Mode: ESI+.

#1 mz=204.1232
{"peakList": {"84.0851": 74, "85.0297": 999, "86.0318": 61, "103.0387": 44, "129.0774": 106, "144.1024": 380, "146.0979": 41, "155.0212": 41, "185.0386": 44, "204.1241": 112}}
The ion is C9H18NO4+. A better scan would help confirm this. tR 0.3 min.

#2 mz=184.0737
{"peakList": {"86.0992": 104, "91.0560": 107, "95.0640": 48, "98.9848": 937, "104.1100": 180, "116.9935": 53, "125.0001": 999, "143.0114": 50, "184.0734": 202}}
The ion is C5H15NO4P+. A better scan would help confirm this. tR 0.3 min.
Annotated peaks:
  184.0734 C5H15NO4P+ precursor
  125.0001 C2H6O4P+
  98.9848 H4O4P+

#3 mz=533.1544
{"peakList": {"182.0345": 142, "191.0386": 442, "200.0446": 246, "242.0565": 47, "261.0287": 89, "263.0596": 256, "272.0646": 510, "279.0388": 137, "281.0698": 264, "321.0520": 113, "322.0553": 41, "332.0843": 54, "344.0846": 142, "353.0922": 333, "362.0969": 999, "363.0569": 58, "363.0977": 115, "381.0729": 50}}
Precursor loses C6H12O6 to 353.0922. Formula candidates: C20H29N4O11S+, score 0.15. tR 0.4 min.

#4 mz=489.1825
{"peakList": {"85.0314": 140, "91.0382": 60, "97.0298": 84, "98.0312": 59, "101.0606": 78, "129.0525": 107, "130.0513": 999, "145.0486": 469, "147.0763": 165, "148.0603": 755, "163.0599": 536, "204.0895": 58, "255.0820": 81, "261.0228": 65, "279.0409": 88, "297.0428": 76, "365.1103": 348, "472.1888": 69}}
Best ion formula, uncertain: C18H33O15+. Another ion of the same compound would help confirm this. Much of the strong signal is not assigned to this ion. tR 0.5 min.

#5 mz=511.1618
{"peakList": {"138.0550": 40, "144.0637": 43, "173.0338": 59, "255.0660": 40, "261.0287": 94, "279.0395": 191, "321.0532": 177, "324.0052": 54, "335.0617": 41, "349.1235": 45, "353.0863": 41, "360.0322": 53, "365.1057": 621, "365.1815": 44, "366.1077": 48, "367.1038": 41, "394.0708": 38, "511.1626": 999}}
Likely formula C18H32O15 ([M+Na]+, ion C18H32NaO15+). tR 0.7 min.
Annotated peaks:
  511.1626 C18H32NaO15+ precursor
  367.1038 C17H19O9+
  365.1815 C16H29O9+
  365.1057 C12H22NaO11+
  353.0863 C16H17O9+
  255.0660 C15H11O4+

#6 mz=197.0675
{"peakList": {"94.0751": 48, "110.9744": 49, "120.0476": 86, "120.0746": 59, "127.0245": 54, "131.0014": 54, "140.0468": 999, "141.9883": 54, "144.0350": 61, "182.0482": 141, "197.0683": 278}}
The ion is C7H9N4O3+. A better scan would help confirm this. tR 0.8 min.

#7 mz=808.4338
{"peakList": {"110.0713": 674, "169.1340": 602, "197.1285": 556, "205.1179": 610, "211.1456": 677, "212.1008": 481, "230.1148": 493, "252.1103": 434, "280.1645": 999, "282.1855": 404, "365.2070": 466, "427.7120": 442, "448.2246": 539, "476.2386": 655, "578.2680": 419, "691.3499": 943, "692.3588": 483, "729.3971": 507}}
By mass alone: 169.1340 C9H17N2O+, 110.0713 C5H8N3+. Possible markers: 110.0713 (histidine immonium). tR 3.7 min.

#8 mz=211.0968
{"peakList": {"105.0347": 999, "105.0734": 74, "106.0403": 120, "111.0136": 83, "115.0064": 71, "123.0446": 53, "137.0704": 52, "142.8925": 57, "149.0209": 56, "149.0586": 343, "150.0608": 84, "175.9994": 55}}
The ion is C11H15O4+. A better scan would help confirm this. tR 3.7 min.

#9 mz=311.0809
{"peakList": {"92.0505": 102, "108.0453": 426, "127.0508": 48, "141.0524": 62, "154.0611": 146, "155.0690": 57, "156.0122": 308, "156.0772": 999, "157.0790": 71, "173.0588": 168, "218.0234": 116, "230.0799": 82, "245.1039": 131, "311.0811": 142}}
Likely Sulfadimethoxine, COc1cc(NS(=O)(=O)c2ccc(N)cc2)nc(OC)n1 (C12H14N4O4S, [M+H]+). Likely class: Benzene and substituted derivatives. tR 3.9 min.
Ranked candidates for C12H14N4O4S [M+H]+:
  0.78 Sulfadimethoxine, COc1cc(NS(=O)(=O)c2ccc(N)cc2)nc(OC)n1
  0.09 sulphamoprine, COc1cc(OC)nc(NS(=O)(=O)c2ccc(N)cc2)n1
  0.05 Sulfadoxine, COc1ncnc(NS(=O)(=O)c2ccc(N)cc2)c1OC
  0.08 none of these
Annotated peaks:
  311.0811 C12H15N4O4S+ precursor
  245.1039 C12H13N4O2+
  218.0234 C6H8N3O4S+ from *S(=O)(=O)Nc1cc(OC)nc(OC)n1
  156.0772 C6H10N3O2+ from *Nc1cc(OC)nc(OC)n1
  156.0122 C6H6NO2S+ from *S(=O)(=O)c1ccc(N)cc1
  154.0611 C6H8N3O2+ from *Nc1cc(OC)nc(OC)n1
  127.0508 C5H7N2O2+
  108.0453 C6H6NO+

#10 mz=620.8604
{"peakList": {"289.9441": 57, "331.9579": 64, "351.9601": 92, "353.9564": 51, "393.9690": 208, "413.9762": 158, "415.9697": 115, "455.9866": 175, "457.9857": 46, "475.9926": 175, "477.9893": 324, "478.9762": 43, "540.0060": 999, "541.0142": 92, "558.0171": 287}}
Reads as inorganic or metal-containing ion. tR 4.2 min.

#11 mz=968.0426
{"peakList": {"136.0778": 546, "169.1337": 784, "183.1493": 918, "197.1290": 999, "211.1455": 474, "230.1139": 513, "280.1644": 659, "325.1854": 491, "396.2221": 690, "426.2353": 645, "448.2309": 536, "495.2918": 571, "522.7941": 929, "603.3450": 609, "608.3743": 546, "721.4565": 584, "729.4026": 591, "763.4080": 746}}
By mass alone: 169.1337 C9H17N2O+. tR 4.4 min.

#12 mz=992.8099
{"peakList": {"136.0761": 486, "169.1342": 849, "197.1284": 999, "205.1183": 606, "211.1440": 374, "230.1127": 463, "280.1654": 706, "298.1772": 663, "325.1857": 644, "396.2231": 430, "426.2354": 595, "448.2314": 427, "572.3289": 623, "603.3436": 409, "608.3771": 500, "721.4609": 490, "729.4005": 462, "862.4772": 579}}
By mass alone: 169.1342 C9H17N2O+, 136.0761 C8H10NO+. Possible markers: 136.0761 (tyrosine immonium). tR 4.5 min.

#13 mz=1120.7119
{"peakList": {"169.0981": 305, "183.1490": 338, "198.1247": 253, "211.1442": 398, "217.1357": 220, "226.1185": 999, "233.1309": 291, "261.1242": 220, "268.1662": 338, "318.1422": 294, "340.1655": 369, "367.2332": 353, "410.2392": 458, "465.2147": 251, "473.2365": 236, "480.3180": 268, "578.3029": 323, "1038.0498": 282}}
Not annotated. tR 4.7 min.

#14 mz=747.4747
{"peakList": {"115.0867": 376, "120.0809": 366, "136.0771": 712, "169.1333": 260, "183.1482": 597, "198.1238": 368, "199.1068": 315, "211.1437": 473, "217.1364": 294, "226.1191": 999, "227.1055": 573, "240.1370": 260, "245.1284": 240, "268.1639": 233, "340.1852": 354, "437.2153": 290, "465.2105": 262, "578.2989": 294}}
By mass alone: 120.0809 C8H10N+, 115.0867 C5H11N2O+. Possible markers: 120.0809 (phenylalanine immonium). tR 4.7 min.

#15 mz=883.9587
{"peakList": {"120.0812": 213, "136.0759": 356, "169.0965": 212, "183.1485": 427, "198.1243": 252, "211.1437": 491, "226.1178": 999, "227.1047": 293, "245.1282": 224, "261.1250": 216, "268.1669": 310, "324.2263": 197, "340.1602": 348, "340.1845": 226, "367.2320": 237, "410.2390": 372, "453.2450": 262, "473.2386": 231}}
By mass alone: 136.0759 C8H10NO+, 120.0812 C8H10N+. Possible markers: 136.0759 (tyrosine immonium), 120.0812 (phenylalanine immonium). tR 4.8 min.

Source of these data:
Organism: Homo sapiens
Acquired on: maXis
Study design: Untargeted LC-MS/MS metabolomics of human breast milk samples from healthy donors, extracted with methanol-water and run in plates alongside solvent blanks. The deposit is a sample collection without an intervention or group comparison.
Clinical group: healthy
Extract: methanol-water (4:1)
Method: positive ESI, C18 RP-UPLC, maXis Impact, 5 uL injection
Material: breast milk
Accession: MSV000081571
